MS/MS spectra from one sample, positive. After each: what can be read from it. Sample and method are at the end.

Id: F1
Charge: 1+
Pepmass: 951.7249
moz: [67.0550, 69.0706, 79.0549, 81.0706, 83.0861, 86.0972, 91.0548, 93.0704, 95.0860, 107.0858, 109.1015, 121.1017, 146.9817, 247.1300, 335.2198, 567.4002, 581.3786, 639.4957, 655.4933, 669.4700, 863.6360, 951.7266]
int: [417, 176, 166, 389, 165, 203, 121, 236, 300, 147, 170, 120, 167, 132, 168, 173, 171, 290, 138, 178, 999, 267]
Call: Fragments with one fitting formula: 109.1015 C8H13+, 107.0858 C8H11+, 95.0860 C7H11+, 93.0704 C7H9+, 91.0548 C7H7+, 86.0972 C5H12N+, 83.0861 C6H11+, 81.0706 C6H9+, 79.0549 C6H7+, 69.0706 C5H9+. Possible markers: 86.0972 (leucine or isoleucine immonium). Retention time: 1204 s.

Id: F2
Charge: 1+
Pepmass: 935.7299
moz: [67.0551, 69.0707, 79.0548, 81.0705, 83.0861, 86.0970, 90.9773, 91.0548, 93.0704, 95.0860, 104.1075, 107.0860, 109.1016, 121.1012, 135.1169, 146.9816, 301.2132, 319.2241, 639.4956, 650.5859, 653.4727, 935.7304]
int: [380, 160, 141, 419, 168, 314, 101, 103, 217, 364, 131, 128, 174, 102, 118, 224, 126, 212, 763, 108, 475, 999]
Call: Fragments with one fitting formula: 109.1016 C8H13+, 107.0860 C8H11+, 104.1075 C5H14NO+, 95.0860 C7H11+, 93.0704 C7H9+, 91.0548 C7H7+, 86.0970 C5H12N+, 83.0861 C6H11+, 81.0705 C6H9+, 79.0548 C6H7+. Possible markers: 104.1075 (choline). Retention time: 1205 s.

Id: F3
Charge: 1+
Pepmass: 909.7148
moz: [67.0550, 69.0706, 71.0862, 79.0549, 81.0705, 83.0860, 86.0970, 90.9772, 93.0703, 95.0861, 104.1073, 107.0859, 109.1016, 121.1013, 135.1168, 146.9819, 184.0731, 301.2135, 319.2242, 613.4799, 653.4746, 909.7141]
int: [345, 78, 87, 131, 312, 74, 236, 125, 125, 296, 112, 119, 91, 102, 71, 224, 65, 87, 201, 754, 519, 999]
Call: Fragments with one fitting formula: 109.1016 C8H13+, 107.0859 C8H11+, 104.1073 C5H14NO+, 95.0861 C7H11+, 93.0703 C7H9+, 86.0970 C5H12N+, 83.0860 C6H11+, 81.0705 C6H9+, 79.0549 C6H7+, 71.0862 C5H11+, 69.0706 C5H9+. Retention time: 1206 s.

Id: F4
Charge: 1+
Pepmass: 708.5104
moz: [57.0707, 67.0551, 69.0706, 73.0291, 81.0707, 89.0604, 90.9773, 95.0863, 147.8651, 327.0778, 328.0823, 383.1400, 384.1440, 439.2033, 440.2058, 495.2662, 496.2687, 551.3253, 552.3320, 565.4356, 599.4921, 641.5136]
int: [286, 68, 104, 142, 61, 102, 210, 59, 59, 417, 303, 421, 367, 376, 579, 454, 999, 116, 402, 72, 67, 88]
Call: Fragments with one fitting formula: 95.0863 C7H11+, 89.0604 C4H9O2+, 81.0707 C6H9+, 73.0291 C3H5O2+, 69.0706 C5H9+. Retention time: 1208 s.

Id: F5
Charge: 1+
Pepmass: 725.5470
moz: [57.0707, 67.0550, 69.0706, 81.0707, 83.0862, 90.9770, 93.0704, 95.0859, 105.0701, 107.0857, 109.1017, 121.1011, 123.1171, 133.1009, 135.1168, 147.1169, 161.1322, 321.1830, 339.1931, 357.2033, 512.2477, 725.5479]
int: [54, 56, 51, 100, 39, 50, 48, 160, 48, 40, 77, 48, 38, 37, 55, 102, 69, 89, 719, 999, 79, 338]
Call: Fragments with one fitting formula: 109.1017 C8H13+, 95.0859 C7H11+, 81.0707 C6H9+, 69.0706 C5H9+, 67.0550 C5H7+. Retention time: 1217 s.

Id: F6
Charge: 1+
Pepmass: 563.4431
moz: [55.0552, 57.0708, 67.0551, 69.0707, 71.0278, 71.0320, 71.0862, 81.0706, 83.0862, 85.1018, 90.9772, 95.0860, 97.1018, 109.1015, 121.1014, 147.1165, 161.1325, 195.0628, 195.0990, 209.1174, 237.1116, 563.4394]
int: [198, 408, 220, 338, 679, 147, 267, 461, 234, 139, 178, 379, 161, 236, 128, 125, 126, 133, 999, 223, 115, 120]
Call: Fragments with one fitting formula: 109.1015 C8H13+, 97.1018 C7H13+, 95.0860 C7H11+, 85.1018 C6H13+, 83.0862 C6H11+, 81.0706 C6H9+, 71.0862 C5H11+. Retention time: 1218 s.

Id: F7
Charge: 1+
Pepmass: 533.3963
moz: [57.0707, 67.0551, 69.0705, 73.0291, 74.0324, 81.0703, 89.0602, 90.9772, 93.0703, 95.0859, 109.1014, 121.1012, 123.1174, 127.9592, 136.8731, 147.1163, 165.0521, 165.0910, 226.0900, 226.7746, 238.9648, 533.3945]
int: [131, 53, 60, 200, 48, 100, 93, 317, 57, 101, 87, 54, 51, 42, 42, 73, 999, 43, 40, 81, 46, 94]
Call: Fragments with one fitting formula: 109.1014 C8H13+, 95.0859 C7H11+, 93.0703 C7H9+, 89.0602 C4H9O2+, 81.0703 C6H9+, 73.0291 C3H5O2+, 69.0705 C5H9+. Retention time: 1222 s.

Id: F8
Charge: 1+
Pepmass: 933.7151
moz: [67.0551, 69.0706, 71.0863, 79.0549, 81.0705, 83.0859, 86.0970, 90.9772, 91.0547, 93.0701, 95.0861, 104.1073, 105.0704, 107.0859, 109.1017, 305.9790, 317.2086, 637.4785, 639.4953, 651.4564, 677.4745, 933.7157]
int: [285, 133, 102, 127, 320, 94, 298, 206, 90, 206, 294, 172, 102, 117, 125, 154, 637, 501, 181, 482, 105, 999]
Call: Fragments with one fitting formula: 109.1017 C8H13+, 107.0859 C8H11+, 105.0704 C8H9+, 104.1073 C5H14NO+, 95.0861 C7H11+, 93.0701 C7H9+, 91.0547 C7H7+, 86.0970 C5H12N+, 83.0859 C6H11+, 81.0705 C6H9+, 79.0549 C6H7+, 71.0863 C5H11+, 69.0706 C5H9+. Possible markers: 104.1073 (choline), 86.0970 (leucine or isoleucine immonium). Retention time: 1227 s.

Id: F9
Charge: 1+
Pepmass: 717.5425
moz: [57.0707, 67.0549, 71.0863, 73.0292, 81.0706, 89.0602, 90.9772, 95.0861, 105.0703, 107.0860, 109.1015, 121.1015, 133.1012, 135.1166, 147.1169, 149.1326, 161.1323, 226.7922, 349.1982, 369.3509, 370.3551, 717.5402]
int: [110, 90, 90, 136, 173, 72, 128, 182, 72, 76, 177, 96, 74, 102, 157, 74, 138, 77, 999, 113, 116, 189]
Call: Fragments with one fitting formula: 109.1015 C8H13+, 107.0860 C8H11+, 105.0703 C8H9+, 95.0861 C7H11+, 89.0602 C4H9O2+, 81.0706 C6H9+, 73.0292 C3H5O2+, 71.0863 C5H11+, 67.0549 C5H7+. Retention time: 1233 s.

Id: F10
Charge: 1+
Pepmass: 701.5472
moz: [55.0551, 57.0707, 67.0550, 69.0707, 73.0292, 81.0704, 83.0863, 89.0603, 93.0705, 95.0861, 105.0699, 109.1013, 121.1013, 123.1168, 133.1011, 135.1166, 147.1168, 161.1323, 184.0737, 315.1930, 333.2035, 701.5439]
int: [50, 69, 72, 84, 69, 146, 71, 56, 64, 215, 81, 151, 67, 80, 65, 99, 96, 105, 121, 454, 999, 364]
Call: Best ion formula, uncertain: C45H74NaO4+. Retention time: 1239 s.

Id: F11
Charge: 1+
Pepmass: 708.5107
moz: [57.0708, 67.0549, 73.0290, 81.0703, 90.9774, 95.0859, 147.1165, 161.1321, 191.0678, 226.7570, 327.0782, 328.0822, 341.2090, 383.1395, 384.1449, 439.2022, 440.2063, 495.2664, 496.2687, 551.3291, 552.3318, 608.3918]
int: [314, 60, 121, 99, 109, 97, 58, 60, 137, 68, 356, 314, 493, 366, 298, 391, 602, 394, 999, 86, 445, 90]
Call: Fragments with one fitting formula: 95.0859 C7H11+, 81.0703 C6H9+, 73.0290 C3H5O2+, 67.0549 C5H7+. Retention time: 1239 s.

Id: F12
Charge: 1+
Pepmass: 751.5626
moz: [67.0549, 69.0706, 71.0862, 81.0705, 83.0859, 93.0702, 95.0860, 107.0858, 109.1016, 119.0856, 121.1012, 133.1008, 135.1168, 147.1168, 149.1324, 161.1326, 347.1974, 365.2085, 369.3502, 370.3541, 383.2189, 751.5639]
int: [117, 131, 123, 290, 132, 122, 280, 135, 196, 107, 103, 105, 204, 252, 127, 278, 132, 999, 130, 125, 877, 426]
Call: Fragments with one fitting formula: 161.1326 C12H17+, 119.0856 C9H11+, 109.1016 C8H13+, 107.0858 C8H11+, 95.0860 C7H11+, 93.0702 C7H9+, 83.0859 C6H11+, 81.0705 C6H9+, 71.0862 C5H11+, 69.0706 C5H9+, 67.0549 C5H7+. Retention time: 1241 s.

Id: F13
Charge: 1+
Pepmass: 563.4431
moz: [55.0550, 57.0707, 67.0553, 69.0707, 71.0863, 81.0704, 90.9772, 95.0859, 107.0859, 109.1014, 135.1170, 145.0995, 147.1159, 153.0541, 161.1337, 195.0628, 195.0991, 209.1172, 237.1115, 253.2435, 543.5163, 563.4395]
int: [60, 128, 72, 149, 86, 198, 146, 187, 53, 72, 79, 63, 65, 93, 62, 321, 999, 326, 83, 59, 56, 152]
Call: Fragments with one fitting formula: 109.1014 C8H13+, 107.0859 C8H11+, 95.0859 C7H11+, 81.0704 C6H9+, 71.0863 C5H11+. Retention time: 1241 s.

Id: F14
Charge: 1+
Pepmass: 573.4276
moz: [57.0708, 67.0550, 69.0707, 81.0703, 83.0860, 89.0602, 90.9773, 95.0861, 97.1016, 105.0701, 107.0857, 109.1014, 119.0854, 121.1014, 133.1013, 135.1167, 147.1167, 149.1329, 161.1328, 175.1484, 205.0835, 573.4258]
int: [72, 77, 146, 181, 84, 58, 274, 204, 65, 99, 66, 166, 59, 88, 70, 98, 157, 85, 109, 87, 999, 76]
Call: Likely formula C37H58O3 ([M+Na]+, ion C37H58NaO3+). Likely class: Steroids and steroid derivatives. Retention time: 1250 s.
Fragment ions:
  57.0708 C4H9+
  67.0550 C5H7+
  69.0707 C5H9+
  81.0703 C6H9+
  83.0860 C6H11+
  95.0861 C7H11+
  97.1016 C7H13+
  105.0701 C8H9+
  107.0857 C8H11+
  109.1014 C8H13+
  119.0854 C9H11+
  161.1328 C12H17+
  175.1484 C13H19+
  205.0835 C10H14NaO3+
  573.4258 precursor

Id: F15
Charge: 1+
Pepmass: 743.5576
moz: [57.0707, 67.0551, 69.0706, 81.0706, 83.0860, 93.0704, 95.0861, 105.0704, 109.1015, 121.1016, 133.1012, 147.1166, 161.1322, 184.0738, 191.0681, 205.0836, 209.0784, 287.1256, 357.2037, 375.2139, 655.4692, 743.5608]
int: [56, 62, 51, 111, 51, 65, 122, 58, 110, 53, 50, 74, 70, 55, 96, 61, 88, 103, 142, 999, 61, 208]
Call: Best ion formula, uncertain: C42H80O8P+. This ion alone may not settle the call. Retention time: 1253 s.

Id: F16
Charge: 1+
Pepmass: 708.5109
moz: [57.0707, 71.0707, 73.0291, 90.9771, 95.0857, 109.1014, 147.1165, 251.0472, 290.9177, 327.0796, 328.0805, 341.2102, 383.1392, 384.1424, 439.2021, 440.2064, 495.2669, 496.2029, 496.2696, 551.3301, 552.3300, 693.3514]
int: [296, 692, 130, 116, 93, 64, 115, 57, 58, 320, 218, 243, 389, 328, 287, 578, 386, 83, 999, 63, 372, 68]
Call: Fragments with one fitting formula: 109.1014 C8H13+, 95.0857 C7H11+, 73.0291 C3H5O2+. Retention time: 1263 s.

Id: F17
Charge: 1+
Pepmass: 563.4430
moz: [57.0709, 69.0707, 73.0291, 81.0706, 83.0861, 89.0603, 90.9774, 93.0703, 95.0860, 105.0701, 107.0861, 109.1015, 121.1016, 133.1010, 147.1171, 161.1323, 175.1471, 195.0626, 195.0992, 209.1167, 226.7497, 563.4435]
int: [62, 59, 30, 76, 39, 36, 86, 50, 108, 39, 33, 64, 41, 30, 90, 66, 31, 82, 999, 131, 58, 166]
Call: Fragments with one fitting formula: 109.1015 C8H13+, 95.0860 C7H11+, 81.0706 C6H9+. Retention time: 1265 s.

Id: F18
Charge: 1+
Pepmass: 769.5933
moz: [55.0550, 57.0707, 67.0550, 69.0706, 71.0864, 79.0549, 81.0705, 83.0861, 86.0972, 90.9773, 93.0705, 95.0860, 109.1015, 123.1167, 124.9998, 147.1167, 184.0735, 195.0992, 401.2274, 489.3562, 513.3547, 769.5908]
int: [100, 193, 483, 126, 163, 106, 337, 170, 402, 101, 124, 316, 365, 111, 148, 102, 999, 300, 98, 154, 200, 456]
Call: Likely siloxane background ion. This scan alone may not settle the call. Retention time: 1268 s.

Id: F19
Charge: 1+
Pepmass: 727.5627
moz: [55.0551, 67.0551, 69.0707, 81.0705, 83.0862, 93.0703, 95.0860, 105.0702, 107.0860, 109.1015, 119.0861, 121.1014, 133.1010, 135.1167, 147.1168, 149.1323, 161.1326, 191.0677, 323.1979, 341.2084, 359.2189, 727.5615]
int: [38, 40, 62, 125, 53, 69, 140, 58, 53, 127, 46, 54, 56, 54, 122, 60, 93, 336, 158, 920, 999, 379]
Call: Best ion formula, uncertain: C47H76NaO4+. Retention time: 1270 s.

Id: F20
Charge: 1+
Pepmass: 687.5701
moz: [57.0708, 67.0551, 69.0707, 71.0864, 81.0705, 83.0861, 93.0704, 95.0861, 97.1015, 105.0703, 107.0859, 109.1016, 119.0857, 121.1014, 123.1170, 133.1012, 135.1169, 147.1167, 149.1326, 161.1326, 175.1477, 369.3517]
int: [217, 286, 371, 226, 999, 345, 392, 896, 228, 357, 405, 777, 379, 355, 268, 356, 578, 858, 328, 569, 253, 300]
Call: Fragments with one fitting formula: 119.0857 C9H11+, 109.1016 C8H13+, 107.0859 C8H11+, 105.0703 C8H9+, 97.1015 C7H13+, 95.0861 C7H11+, 93.0704 C7H9+, 83.0861 C6H11+, 81.0705 C6H9+. Retention time: 1271 s.

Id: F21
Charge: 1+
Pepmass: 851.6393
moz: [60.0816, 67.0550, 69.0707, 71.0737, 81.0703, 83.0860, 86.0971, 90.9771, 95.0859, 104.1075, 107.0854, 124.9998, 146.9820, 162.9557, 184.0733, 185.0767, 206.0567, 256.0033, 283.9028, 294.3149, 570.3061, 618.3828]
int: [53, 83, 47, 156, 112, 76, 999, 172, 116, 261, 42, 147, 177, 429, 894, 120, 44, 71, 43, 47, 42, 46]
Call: Fragments with one fitting formula: 104.1075 C5H14NO+, 95.0859 C7H11+, 86.0971 C5H12N+, 83.0860 C6H11+, 81.0703 C6H9+, 67.0550 C5H7+. Possible markers: 104.1075 (choline). Retention time: 1271 s.

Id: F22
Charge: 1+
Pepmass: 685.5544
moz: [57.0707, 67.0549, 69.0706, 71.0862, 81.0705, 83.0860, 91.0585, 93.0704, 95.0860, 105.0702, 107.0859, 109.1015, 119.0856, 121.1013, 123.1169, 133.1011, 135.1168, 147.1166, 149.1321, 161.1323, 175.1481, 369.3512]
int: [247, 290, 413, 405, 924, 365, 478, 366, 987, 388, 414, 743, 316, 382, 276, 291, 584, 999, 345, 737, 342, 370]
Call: Fragments with one fitting formula: 119.0856 C9H11+, 109.1015 C8H13+, 107.0859 C8H11+, 105.0702 C8H9+, 95.0860 C7H11+, 93.0704 C7H9+, 83.0860 C6H11+, 81.0705 C6H9+, 71.0862 C5H11+, 69.0706 C5H9+, 67.0549 C5H7+. Retention time: 1273 s.

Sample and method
Species named by the depositors: Homo sapiens
Mass spectrometer: Q Exactive Plus
Study: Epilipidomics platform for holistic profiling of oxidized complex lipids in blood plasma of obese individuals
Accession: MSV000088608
